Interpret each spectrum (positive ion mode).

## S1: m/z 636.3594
81.0701/48 = C6H9+,
83.0494/64 = C5H7O+,
93.0701/60 = C7H9+,
95.0493/68 = C6H7O+,
95.0857/69 = C7H11+,
96.0812/50,
101.0597/190 = C5H9O2+,
105.0701/58 = C8H9+,
107.0857/64 = C8H11+,
109.0648/52 = C7H9O+,
109.1017/101 = C8H13+,
111.0442/440 = C6H7O2+,
119.0857/67 = C9H11+,
121.0647/51 = C8H9O+,
121.1015/52 = C9H13+,
123.0805/50 = C8H11O+,
129.0548/574 = C6H9O3+,
133.1016/75,
137.0959/46 = C9H13O+,
145.1016/57,
147.0654/283 = C6H11O4+,
149.0965/49 = C10H13O+,
161.0967/47 = C11H13O+,
169.1011/46 = C13H13+,
183.1020/220 = C10H15O3+,
201.1123/999 = C10H17O4+,
329.1606/141 = C16H25O7+,
401.2185/215 = C20H33O8+
Call: Tentative composition C30H54NO13+. Retention time: 9.4 min.

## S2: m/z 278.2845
81.0701/16 = C6H9+ (loss of C13H27N),
84.0810/195 = C5H10N+ (loss of C14H26),
95.0857/17 = C7H11+ (loss of C12H25N),
109.1014/10 = C8H13+ (loss of C11H23N),
140.0707/52,
149.0236/9,
150.0270/9,
179.1071/11,
180.1106/9,
246.1506/8,
260.2020/23,
261.1494/8,
278.2844/999 = C19H36N+ precursor
Call: Ion C19H36N+, likely [M+H]+ of C19H35N; structure open. Retention time: 9.4 min.

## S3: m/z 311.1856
111.0442/42 = C6H7O2+,
153.0548/80 = C8H9O3+ (loss of C9H18O2),
181.0498/45 = C9H9O4+ (loss of C8H18O),
191.1068/46 = C12H15O2+ (loss of C5H12O3),
209.1175/999 = C12H17O3+ (loss of C5H10O2),
237.1125/900 = C13H17O4+ (loss of C4H10O),
255.1230/171 = C13H19O5+ (loss of C4H8),
293.1760/79 = C17H25O4+ (loss of H2O),
311.1862/48 = C17H27O5+ precursor
Call: Ion C17H27O5+, likely [M+H]+ of C17H26O5; structure open. Retention time: 9.4 min.

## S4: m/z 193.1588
79.0545/45 = C6H7+ (loss of C7H14O),
81.0702/117 = C6H9+ (loss of C7H12O),
91.0544/86 = C7H7+ (loss of C6H14O),
93.0700/147 = C7H9+ (loss of C6H12O),
95.0856/159 = C7H11+ (loss of C6H10O),
100.0758/53,
105.0700/115 = C8H9+ (loss of C5H12O),
107.0856/157 = C8H11+ (loss of C5H10O),
109.0649/71 = C7H9O+ (loss of C6H12),
109.1013/100 = C8H13+ (loss of C5H8O),
119.0493/557,
119.0856/198 = C9H11+ (loss of C4H10O),
120.0526/999,
121.1014/57 = C9H13+ (loss of C4H8O),
123.0805/40 = C8H11O+ (loss of C5H10),
133.1013/253,
135.1169/257 = C10H15+ (loss of C3H6O),
137.0962/49 = C9H13O+ (loss of C4H8),
147.1170/140 = C11H15+ (loss of C2H6O),
149.1328/59 = C11H17+ (loss of C2H4O),
175.1130/48,
175.1483/357 = C13H19+ (loss of H2O),
193.1590/305 = C13H21O+ precursor
Call: Composition C13H21O+; not identified further. May be an in-source fragment. Retention time: 9.4 min.

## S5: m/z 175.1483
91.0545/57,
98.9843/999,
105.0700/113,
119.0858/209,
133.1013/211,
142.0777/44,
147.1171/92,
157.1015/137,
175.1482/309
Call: Composition C13H19+; not identified further. Retention time: 9.4 min.

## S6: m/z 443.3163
81.0701/536 = C6H9+,
83.0857/356 = C6H11+,
91.0544/310 = C7H7+,
93.0700/705 = C7H9+,
95.0857/547 = C7H11+,
105.0700/608 = C8H9+,
107.0857/990 = C8H11+,
109.0650/364 = C7H9O+,
109.1013/407 = C8H13+,
119.0858/589 = C9H11+,
121.1013/460 = C9H13+,
133.1013/884,
134.1049/391,
143.0858/318 = C11H11+,
145.1014/649,
146.1048/342,
147.1169/347 = C11H15+,
157.1015/552 = C12H13+,
159.1171/458 = C12H15+,
171.1170/634 = C13H15+,
172.1207/435,
173.1325/315 = C13H17+,
187.1483/706 = C14H19+,
188.1518/697,
343.2276/479 = C22H31O3+ (loss of C6H12O),
355.2272/541 = C23H31O3+ (loss of C5H12O),
425.3078/999,
443.3166/542 = C28H43O4+ precursor
Call: Ion C28H43O4+, likely [M+H]+ of C28H42O4; structure open. Retention time: 9.4 min.

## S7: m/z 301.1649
81.0702/93 = C6H9+,
93.0700/77 = C7H9+,
95.0856/102 = C7H11+,
105.0701/50 = C8H9+ (loss of C7H16O6),
107.0857/86 = C8H11+ (loss of C7H14O6),
109.1014/86 = C8H13+ (loss of C7H12O6),
113.0598/999 = C6H9O2+ (loss of C9H16O4),
119.0857/62 = C9H11+ (loss of C6H14O6),
121.1013/104 = C9H13+ (loss of C6H12O6),
131.0856/46 = C10H11+ (loss of C5H14O6),
133.1013/71,
145.1013/77,
147.1170/45 = C11H15+ (loss of C4H10O6),
149.0965/53 = C10H13O+ (loss of C5H12O5),
157.1015/65 = C12H13+ (loss of C3H12O6),
159.1171/65 = C12H15+ (loss of C3H10O6),
171.1171/62 = C13H15+ (loss of C2H10O6),
173.1326/46 = C13H17+ (loss of C2H8O6),
177.0915/41,
185.1327/48 = C14H17+ (loss of CH8O6),
199.1119/42 = C14H15O+ (loss of CH10O5),
199.1482/46,
207.1381/65 = C13H19O2+ (loss of C2H6O4),
227.1437/42,
241.1601/50,
255.1750/69,
283.1700/140,
283.2065/45
Call: Ion C15H25O6+, likely [M+H]+ of C15H24O6; structure open. This scan alone may not settle the call. Retention time: 9.5 min.

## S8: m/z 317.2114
81.0702/356 = C6H9+,
88.0758/435,
93.0701/335 = C7H9+,
95.0857/460 = C7H11+,
106.0864/999,
107.0858/334 = C8H11+,
109.0650/246 = C7H9O+,
109.1014/413 = C8H13+,
119.0857/428 = C9H11+ (loss of C11H18O3),
121.1012/313 = C9H13+ (loss of C11H16O3),
133.1014/374,
135.0805/247 = C9H11O+ (loss of C11H18O2),
145.1014/387,
157.1015/329 = C12H13+ (loss of C8H16O3),
159.1171/339 = C12H15+ (loss of C8H14O3),
171.1171/293 = C13H15+ (loss of C7H14O3),
173.1329/264 = C13H17+ (loss of C7H12O3),
183.1173/233 = C14H15+ (loss of C6H14O3),
197.1326/273 = C15H17+ (loss of C5H12O3),
201.1276/260 = C14H17O+ (loss of C6H12O2),
243.1383/229 = C16H19O2+ (loss of C4H10O),
257.1543/249 = C17H21O2+ (loss of C3H8O),
257.1905/231 = C18H25O+ (loss of C2H4O2),
271.1700/240 = C18H23O2+ (loss of C2H6O),
281.1904/239 = C20H25O+ (loss of 2 H2O),
299.1647/388,
299.2012/675 = C20H27O2+ (loss of H2O),
317.2119/948 = C20H29O3+ precursor
Call: Ion C20H29O3+, likely [M+H]+ of C20H28O3; structure open. Retention time: 9.5 min.

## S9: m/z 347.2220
81.0701/669 = C6H9+,
93.0701/713 = C7H9+,
95.0493/410 = C6H7O+,
95.0857/694 = C7H11+,
105.0701/568 = C8H9+,
107.0857/748 = C8H11+,
109.0650/621 = C7H9O+,
109.1014/491 = C8H13+,
119.0857/600 = C9H11+,
121.1014/736 = C9H13+,
123.0804/367 = C8H11O+,
131.0858/477 = C10H11+,
133.1013/536,
145.1016/625,
147.1170/439 = C11H15+,
149.0961/403 = C10H13O+ (loss of C11H18O3),
157.1015/540 = C12H13+ (loss of C9H18O4),
159.1171/661 = C12H15+ (loss of C9H16O4),
161.0964/382 = C11H13O+ (loss of C10H18O3),
171.1170/448 = C13H15+ (loss of C8H16O4),
173.1329/483 = C13H17+ (loss of C8H14O4),
183.1170/362 = C14H15+ (loss of C7H16O4),
285.2983/999,
311.2007/405 = C21H27O2+ (loss of 2 H2O),
329.1746/628,
329.2120/789 = C21H29O3+ (loss of H2O),
330.1782/380,
347.2206/800 = C21H31O4+ precursor
Call: Ion C21H31O4+, likely [M+H]+ of C21H30O4; structure open. Retention time: 9.6 min.
Candidates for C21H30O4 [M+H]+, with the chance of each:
  Corticosterone, CC12CCC(=O)C=C1CCC1C2C(O)CC2(C)C(C(=O)CO)CCC12 (12%)
  CC1=CC2(C)OCC(C)=C2CCC(C(=O)O)=CCCC2(C)OC2CC1 (5%)
  COC(=O)C1=CCCC(C)=CCCC(C)=CC2OCC(C)=C2CC1O (4%)
  not listed (79%)

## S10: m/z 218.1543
118.0649/37 = C8H8N+ (loss of C6H12O),
119.0493/665 = C8H7O+ (loss of C6H13N),
128.9504/35,
146.0957/41 = C10H12N+ (loss of C4H8O),
158.1045/34,
164.1072/407 = C10H14NO+ (loss of C4H6),
172.1208/40,
174.1358/67,
176.9720/46,
200.1155/141,
218.1538/999 = C14H20NO+ precursor
Call: Ion C14H20NO+, likely [M+H]+ of C14H19NO; structure open. This scan alone may not settle the call. Retention time: 9.6 min.
Candidates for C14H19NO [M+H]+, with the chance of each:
  N-hex-5-enyl-4-methylbenzamide, C=CCCCCNC(=O)c1ccc(C)cc1 (30%)
  N-but-3-en-2-yl-N-ethyl-4-methylbenzamide, C=CC(C)N(CC)C(=O)c1ccc(C)cc1 (3%)
  not listed (67%)

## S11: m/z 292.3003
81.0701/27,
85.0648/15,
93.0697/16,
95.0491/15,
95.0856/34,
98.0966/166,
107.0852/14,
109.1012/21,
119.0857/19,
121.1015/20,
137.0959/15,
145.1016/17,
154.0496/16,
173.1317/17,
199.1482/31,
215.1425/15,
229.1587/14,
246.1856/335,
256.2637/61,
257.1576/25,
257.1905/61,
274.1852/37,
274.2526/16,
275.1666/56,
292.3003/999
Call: Composition C20H38N+; not identified further. This scan alone may not settle the call. Retention time: 9.6 min.

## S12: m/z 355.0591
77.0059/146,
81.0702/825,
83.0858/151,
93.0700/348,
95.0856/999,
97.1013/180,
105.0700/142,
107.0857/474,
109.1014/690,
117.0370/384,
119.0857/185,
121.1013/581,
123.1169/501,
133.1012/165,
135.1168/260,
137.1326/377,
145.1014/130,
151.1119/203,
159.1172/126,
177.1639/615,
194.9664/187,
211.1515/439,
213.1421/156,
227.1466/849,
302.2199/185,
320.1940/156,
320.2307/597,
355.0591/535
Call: Fragments with one fitting formula: 159.1172 C12H15+, 151.1119 C10H15O+, 137.1326 C10H17+, 135.1168 C10H15+, 123.1169 C9H15+, 121.1013 C9H13+, 119.0857 C9H11+, 109.1014 C8H13+, 107.0857 C8H11+, 105.0700 C8H9+, 97.1013 C7H13+, 95.0856 C7H11+, 93.0700 C7H9+, 83.0858 C6H11+, 81.0702 C6H9+. No formula scored well. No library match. Retention time: 9.6 min.

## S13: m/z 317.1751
81.0702/423 = C6H9+,
88.0758/388,
93.0700/319 = C7H9+,
95.0856/464 = C7H11+,
97.0650/245 = C6H9O+,
105.0700/282 = C8H9+,
106.0864/833,
107.0859/381 = C8H11+,
109.1013/379 = C8H13+,
119.0857/388 = C9H11+ (loss of C10H14O4),
121.1013/316 = C9H13+ (loss of C10H12O4),
131.0858/237 = C10H11+ (loss of C9H14O4),
133.1013/398,
135.0807/246 = C9H11O+ (loss of C10H14O3),
145.1013/307,
147.1170/237 = C11H15+ (loss of C8H10O4),
157.1014/307 = C12H13+ (loss of C7H12O4),
159.1171/310 = C12H15+ (loss of C7H10O4),
161.0962/222 = C11H13O+ (loss of C8H12O3),
171.1168/306 = C13H15+ (loss of C6H10O4),
173.1326/232 = C13H17+ (loss of C6H8O4),
197.1328/230 = C15H17+ (loss of C4H8O4),
257.1540/251 = C17H21O2+ (loss of C2H4O2),
271.1709/272,
281.1917/225,
299.1662/574,
299.2025/702,
317.1763/999 = C19H25O4+ precursor
Call: Composition C19H25O4+; not identified further. Retention time: 9.6 min.

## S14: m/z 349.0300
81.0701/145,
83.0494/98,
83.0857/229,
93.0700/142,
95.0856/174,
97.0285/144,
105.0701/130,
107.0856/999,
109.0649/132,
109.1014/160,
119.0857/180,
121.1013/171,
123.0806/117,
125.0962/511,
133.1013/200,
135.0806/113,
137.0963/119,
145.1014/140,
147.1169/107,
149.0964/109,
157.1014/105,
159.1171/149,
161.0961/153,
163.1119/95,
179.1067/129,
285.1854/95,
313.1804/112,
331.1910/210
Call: Fragments with one fitting formula: 147.1169 C11H15+, 137.0963 C9H13O+, 135.0806 C9H11O+, 125.0962 C8H13O+, 123.0806 C8H11O+, 121.1013 C9H13+, 119.0857 C9H11+, 109.1014 C8H13+, 109.0649 C7H9O+, 107.0856 C8H11+, 105.0701 C8H9+, 97.0285 C5H5O2+, 95.0856 C7H11+, 93.0700 C7H9+, 83.0857 C6H11+, 83.0494 C5H7O+, 81.0701 C6H9+. Formula candidates: C14H14BrN4O2+ (86% of fragment height). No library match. Retention time: 9.6 min.

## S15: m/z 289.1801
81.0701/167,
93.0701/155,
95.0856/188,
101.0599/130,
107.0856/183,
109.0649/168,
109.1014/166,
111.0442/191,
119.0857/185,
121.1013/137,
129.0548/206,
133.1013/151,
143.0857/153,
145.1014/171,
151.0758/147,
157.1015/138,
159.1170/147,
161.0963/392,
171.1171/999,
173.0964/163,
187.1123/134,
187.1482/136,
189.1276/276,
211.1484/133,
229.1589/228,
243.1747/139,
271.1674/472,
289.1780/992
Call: Mass differences fit CH2O2 to 243.1747, C2H4O2 to 229.1589. Fragments with one fitting formula: 171.1171 C13H15+, 159.1170 C12H15+, 157.1015 C12H13+, 151.0758 C9H11O2+, 143.0857 C11H11+, 129.0548 C6H9O3+, 121.1013 C9H13+, 119.0857 C9H11+, 111.0442 C6H7O2+, 109.1014 C8H13+, 109.0649 C7H9O+, 107.0856 C8H11+, 101.0599 C5H9O2+, 95.0856 C7H11+, 93.0701 C7H9+, 81.0701 C6H9+. No formula scored well. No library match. Retention time: 9.6 min.

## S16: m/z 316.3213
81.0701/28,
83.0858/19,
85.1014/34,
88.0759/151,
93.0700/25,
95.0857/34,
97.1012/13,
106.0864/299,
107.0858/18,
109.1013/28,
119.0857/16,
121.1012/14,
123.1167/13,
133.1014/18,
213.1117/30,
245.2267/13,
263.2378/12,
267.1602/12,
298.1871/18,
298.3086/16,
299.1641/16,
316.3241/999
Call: Formula candidates: C19H42NO2+ (77% of fragment height). Top candidate: [M+H]+ of C19H41NO2. If C19H42NO2+: fragment formulas: 123.1167 C9H15+, 121.1012 C9H13+, 109.1013 C8H13+, 107.0858 C8H11+, 106.0864 C4H12NO2+, 97.1012 C7H13+, 95.0857 C7H11+, 93.0700 C7H9+, 88.0759 C4H10NO+, 85.1014 C6H13+, 83.0858 C6H11+, 81.0701 C6H9+. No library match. Retention time: 9.7 min.

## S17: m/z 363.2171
81.0701/705 = C6H9+,
93.0701/539 = C7H9+,
95.0856/999 = C7H11+,
101.0598/371 = C5H9O2+,
105.0701/465 = C8H9+,
107.0856/660 = C8H11+,
109.0649/325 = C7H9O+,
109.1013/486 = C8H13+,
119.0857/571 = C9H11+,
121.1013/634 = C9H13+,
123.0805/341 = C8H11O+,
131.0855/409 = C10H11+,
133.1013/498,
135.0806/309 = C9H11O+,
135.1169/314 = C10H15+,
145.1015/410,
147.1170/346 = C11H15+,
149.0964/323 = C10H13O+,
157.1015/437 = C12H13+,
159.1171/629 = C12H15+,
171.1171/409 = C13H15+ (loss of C8H16O5),
173.1330/325 = C13H17+ (loss of C8H14O5),
175.1118/308 = C12H15O+ (loss of C9H16O4),
278.2201/905,
296.2304/365,
310.2459/793,
345.2064/458 = C21H29O4+ (loss of H2O),
363.2175/655 = C21H31O5+ precursor
Call: Ion C21H31O5+, likely [M+H]+ of C21H30O5; structure open. Retention time: 9.7 min.

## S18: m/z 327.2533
81.0701/482 = C6H9+,
85.1014/281 = C6H13+,
91.0544/250 = C7H7+,
93.0700/388 = C7H9+,
95.0856/565 = C7H11+,
98.9843/999,
105.0701/235 = C8H9+,
107.0856/359 = C8H11+,
109.0650/177 = C7H9O+,
109.1013/355 = C8H13+,
113.0962/319 = C7H13O+,
119.0857/294 = C9H11+,
121.1014/712 = C9H13+,
131.0857/242 = C10H11+ (loss of C9H24O4),
133.1013/306,
135.1171/249 = C10H15+ (loss of C9H20O4),
139.1119/598 = C9H15O+ (loss of C10H20O3),
145.1014/185,
147.1171/224 = C11H15+ (loss of C8H20O4),
149.0963/321 = C10H13O+ (loss of C9H22O3),
155.1068/194 = C9H15O2+ (loss of C10H20O2),
163.1120/195 = C11H15O+ (loss of C8H20O3),
183.1382/215 = C11H19O2+ (loss of C8H16O2),
217.1434/242 = C11H21O4+ (loss of C8H14),
277.2170/582 = C18H29O2+ (loss of CH6O2),
295.2274/226 = C18H31O3+ (loss of CH4O),
309.1845/214,
309.2460/288
Call: Ion C19H35O4+, likely [M+H]+ of C19H34O4; structure open. Likely class: Fatty Acyls. Retention time: 9.7 min.

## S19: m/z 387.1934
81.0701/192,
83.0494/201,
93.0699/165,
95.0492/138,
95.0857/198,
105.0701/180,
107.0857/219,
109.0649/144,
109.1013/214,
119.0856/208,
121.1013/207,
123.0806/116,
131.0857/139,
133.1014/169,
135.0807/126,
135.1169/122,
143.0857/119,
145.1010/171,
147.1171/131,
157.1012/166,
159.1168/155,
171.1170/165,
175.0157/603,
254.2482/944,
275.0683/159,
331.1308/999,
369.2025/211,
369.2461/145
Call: Mass differences fit C4H8 to 331.1308. Fragments with one fitting formula: 171.1170 C13H15+, 159.1168 C12H15+, 157.1012 C12H13+, 147.1171 C11H15+, 143.0857 C11H11+, 135.1169 C10H15+, 135.0807 C9H11O+, 131.0857 C10H11+, 123.0806 C8H11O+, 121.1013 C9H13+, 119.0856 C9H11+, 109.1013 C8H13+, 109.0649 C7H9O+, 107.0857 C8H11+, 105.0701 C8H9+, 95.0857 C7H11+, 95.0492 C6H7O+, 93.0699 C7H9+, 83.0494 C5H7O+, 81.0701 C6H9+. No formula scored well. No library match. Retention time: 9.7 min.

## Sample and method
Source given for the study: environmental samples
MS platform: Q Exactive
Study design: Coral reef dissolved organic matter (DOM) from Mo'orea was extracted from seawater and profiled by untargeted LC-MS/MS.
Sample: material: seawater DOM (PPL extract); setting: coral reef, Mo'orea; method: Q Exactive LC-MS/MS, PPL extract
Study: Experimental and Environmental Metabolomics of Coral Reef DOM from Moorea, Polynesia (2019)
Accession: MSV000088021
